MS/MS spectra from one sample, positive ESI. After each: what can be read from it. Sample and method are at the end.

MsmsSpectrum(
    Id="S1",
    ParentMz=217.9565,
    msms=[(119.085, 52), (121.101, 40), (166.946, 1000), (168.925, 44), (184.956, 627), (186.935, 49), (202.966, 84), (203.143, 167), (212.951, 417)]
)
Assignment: Reads as inorganic or metal-containing ion.

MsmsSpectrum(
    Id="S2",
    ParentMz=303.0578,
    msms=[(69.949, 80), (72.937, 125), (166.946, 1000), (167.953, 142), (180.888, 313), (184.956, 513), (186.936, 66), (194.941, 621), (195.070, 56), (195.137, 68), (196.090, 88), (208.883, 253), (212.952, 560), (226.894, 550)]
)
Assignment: Reads as inorganic or metal-containing ion.

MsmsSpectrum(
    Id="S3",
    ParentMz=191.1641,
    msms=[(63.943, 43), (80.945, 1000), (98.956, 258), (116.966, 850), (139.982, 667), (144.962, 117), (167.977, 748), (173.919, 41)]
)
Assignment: Reads as inorganic or metal-containing ion.

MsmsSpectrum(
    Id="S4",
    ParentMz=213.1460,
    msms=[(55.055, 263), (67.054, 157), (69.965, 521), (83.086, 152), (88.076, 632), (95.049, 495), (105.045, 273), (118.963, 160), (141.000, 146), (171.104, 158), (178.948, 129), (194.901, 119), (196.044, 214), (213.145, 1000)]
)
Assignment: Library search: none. No formula scored well.

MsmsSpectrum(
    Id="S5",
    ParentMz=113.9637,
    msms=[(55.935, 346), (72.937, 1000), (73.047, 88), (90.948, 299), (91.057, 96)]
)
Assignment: Reads as inorganic or metal-containing ion.

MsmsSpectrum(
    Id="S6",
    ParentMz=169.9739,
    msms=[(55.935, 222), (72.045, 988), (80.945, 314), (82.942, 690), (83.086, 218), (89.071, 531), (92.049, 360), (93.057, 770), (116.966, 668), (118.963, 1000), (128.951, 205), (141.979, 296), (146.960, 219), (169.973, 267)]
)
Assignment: Reads as inorganic or metal-containing ion.

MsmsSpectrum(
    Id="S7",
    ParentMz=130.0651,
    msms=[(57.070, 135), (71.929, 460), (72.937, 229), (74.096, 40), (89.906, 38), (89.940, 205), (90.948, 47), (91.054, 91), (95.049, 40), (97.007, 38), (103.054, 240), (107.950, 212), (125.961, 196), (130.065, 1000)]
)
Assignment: Ion formula C9H8N+; adduct and structure open. Some main peaks are unassigned, so the spectrum may be mixed.

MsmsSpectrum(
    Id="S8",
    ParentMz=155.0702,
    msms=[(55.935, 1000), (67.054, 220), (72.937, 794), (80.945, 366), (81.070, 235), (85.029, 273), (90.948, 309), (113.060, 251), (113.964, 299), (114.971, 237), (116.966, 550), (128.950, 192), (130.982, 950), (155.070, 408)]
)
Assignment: Ion formula probably C8H11O3+. Some main peaks are unassigned, so the spectrum may be mixed.

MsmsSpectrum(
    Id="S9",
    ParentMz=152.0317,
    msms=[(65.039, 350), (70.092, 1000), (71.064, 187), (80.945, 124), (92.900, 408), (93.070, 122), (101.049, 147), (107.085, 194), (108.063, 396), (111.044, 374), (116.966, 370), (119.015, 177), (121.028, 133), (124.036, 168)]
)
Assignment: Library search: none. No formula scored well. Losses from the precursor: CO to 124.036.

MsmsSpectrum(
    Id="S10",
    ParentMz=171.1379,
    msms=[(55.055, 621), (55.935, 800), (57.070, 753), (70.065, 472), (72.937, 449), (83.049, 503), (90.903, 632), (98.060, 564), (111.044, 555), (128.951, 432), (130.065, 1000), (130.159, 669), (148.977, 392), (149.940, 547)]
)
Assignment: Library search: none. No formula scored well. By mass alone: 98.060 C5H8NO+, 83.049 C5H7O+, 57.070 C4H9+, 55.055 C4H7+.

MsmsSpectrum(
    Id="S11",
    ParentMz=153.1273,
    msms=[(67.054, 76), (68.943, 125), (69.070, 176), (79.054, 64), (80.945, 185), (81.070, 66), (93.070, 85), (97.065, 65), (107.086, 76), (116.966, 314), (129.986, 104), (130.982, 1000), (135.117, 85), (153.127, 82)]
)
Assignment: Ion formula C10H17O+; adduct and structure open. Some main peaks are unassigned, so the spectrum may be mixed.

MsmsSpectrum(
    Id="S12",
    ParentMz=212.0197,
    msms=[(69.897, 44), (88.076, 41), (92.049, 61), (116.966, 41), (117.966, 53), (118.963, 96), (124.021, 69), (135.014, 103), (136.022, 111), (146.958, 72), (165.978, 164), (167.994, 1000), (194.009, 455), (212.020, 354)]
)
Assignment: [M+H]+ of C9H9NOS2, probably 2-(1,3-benzothiazol-2-ylsulfanyl)ethanol, OCCSc1nc2ccccc2s1.
Annotated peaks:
  92.049 C6H6N+ (loss of C3H4OS2)
  124.021 C6H6NS+ (loss of C3H4OS)
  135.014 C7H5NS+•
  136.022 C7H6NS+ (loss of C2H4OS)
  165.978 C7H4NS2+ (loss of C2H6O)
  167.994 C7H6NS2+ (loss of C2H4O)
  194.009 C9H8NS2+ (loss of H2O)
  212.020 precursor
Candidates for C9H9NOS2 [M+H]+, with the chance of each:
  2-(1,3-benzothiazol-2-ylsulfanyl)ethanol, OCCSc1nc2ccccc2s1: 0.70
  1-(1,3-benzothiazol-2-ylsulfanyl)ethanol, CC(O)Sc1nc2ccccc2s1: 0.03
  2-(2,1-benzothiazol-3-ylsulfanyl)ethanol, OCCSc1snc2ccccc12: 0.03
  other: 0.24

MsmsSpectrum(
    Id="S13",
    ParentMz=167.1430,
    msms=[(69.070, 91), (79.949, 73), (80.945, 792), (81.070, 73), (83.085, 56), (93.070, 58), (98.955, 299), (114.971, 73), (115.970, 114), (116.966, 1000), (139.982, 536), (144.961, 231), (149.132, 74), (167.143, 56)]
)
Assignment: Ion formula probably C11H19O+. Some main peaks are unassigned, so the spectrum may be mixed.

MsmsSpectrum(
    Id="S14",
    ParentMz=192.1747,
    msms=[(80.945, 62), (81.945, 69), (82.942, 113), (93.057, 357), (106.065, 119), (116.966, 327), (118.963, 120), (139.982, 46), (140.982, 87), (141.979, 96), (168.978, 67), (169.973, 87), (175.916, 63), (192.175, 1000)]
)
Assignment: Ion formula C13H22N+; adduct and structure open.

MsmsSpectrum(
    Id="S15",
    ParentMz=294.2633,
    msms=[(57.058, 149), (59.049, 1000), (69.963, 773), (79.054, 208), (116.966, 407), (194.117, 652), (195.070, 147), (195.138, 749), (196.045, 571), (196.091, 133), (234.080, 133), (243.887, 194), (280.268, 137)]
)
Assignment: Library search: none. No formula scored well. By mass alone: 79.054 C6H7+, 59.049 C3H7O+.

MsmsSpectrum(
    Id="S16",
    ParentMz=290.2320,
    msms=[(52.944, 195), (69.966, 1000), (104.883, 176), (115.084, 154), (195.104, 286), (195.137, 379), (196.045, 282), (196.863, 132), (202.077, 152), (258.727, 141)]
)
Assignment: Ion formula probably C15H32NO4+. Some main peaks are unassigned, so the spectrum may be mixed.

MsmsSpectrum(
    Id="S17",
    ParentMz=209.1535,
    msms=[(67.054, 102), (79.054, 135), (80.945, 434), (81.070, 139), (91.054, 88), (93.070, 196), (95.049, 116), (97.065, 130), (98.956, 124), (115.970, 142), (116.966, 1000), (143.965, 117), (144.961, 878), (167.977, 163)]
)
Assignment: Ion formula C13H21O2+; adduct and structure open. Some main peaks are unassigned, so the spectrum may be mixed.

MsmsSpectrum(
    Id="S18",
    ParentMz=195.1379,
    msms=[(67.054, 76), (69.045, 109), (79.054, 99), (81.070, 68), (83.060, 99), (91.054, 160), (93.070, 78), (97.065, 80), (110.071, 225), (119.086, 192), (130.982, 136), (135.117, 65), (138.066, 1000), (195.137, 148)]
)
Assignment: Ion formula C12H19O2+; adduct and structure open.

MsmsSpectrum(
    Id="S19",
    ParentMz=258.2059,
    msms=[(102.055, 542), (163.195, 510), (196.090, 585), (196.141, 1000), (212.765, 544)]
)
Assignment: Ion formula probably C14H28NO3+. Some main peaks are unassigned, so the spectrum may be mixed.

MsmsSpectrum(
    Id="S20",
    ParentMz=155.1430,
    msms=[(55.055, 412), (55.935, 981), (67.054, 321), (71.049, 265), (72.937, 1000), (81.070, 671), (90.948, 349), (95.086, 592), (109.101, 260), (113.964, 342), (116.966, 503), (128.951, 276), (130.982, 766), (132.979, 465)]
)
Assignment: Ion C10H19O+, likely [M+H]+ of C10H18O; structure open. Some main peaks are unassigned, so the spectrum may be mixed.

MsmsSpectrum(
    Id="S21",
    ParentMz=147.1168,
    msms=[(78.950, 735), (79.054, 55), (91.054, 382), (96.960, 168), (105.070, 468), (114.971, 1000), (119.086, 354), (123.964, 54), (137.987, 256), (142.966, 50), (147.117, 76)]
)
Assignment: Ion formula C11H15+; adduct and structure open. Some main peaks are unassigned, so the spectrum may be mixed.

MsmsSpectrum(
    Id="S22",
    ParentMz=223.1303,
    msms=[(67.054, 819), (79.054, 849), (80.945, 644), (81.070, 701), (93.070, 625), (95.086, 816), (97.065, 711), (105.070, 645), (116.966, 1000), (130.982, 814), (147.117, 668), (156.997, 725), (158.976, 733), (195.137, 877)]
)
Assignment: Ion formula probably C11H20NaO3+. The call may need more than this one scan.
Annotated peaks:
  67.054 C5H7+ (loss of C6H13NaO3)
  79.054 C6H7+ (loss of C5H13NaO3)
  81.070 C6H9+ (loss of C5H11NaO3)
  93.070 C7H9+ (loss of C4H11NaO3)
  95.086 C7H11+ (loss of C4H9NaO3)
  97.065 C6H9O+ (loss of C5H11NaO2)
  105.070 C8H9+ (loss of C3H11NaO3)
  147.117 C11H15+ (loss of H5NaO3)

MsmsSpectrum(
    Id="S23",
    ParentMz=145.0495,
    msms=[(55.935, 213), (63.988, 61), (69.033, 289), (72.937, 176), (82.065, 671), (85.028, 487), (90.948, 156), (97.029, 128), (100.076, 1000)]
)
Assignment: Ion formula probably C6H9O4+. Some main peaks are unassigned, so the spectrum may be mixed.

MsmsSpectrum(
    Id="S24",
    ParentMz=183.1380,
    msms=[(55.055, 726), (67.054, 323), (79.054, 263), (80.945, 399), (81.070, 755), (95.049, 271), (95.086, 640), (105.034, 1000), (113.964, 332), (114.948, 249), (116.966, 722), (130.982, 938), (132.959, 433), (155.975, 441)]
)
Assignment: Ion C11H19O2+, likely [M+H]+ of C11H18O2; structure open. Some main peaks are unassigned, so the spectrum may be mixed.

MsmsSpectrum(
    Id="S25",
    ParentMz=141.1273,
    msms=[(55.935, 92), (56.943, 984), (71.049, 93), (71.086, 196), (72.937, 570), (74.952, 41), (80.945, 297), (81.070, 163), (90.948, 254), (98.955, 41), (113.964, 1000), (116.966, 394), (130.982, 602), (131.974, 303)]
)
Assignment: Ion formula probably C9H17O+. Some main peaks are unassigned, so the spectrum may be mixed.

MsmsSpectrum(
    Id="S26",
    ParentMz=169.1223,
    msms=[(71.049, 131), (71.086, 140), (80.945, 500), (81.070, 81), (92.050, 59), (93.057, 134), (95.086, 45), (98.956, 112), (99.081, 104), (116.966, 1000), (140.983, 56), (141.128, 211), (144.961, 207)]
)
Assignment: Ion C10H17O2+, likely [M+H]+ of C10H16O2; structure open. Some main peaks are unassigned, so the spectrum may be mixed.

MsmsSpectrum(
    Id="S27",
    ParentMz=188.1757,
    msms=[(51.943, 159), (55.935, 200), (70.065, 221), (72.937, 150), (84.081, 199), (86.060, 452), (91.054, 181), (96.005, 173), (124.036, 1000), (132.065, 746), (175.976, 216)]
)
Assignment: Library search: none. No formula scored well. By mass alone: 86.060 C4H8NO+, 84.081 C5H10N+, 70.065 C4H8N+. Possible markers: 84.081 (lysine or pipecolate immonium), 70.065 (proline immonium).

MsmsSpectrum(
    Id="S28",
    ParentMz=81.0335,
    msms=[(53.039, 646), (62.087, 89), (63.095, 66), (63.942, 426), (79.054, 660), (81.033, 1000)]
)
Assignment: Ion formula probably C5H5O+.

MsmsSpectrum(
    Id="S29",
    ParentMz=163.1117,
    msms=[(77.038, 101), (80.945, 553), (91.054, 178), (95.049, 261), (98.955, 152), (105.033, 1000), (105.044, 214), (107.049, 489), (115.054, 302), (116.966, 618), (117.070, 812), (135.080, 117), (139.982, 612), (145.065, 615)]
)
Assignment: Ion formula probably C11H15O+.
Annotated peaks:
  77.038 C6H5+ (loss of C5H10O)
  91.054 C7H7+ (loss of C4H8O)
  95.049 C6H7O+ (loss of C5H8)
  105.033 C7H5O+ (loss of C4H10)
  107.049 C7H7O+ (loss of C4H8)
  115.054 C9H7+ (loss of C2H8O)
  117.070 C9H9+ (loss of C2H6O)
  135.080 C9H11O+ (loss of C2H4)
